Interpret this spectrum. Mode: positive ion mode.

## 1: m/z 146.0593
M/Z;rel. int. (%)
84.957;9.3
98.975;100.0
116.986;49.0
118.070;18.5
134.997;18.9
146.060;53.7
Tentative composition C9H8NO+. This scan alone may not settle the call. Much of the strong signal is not assigned to this ion. RT = 2.8 min

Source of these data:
Source: Mus musculus
MS platform: maXis
Project: CalTech murine model autism study
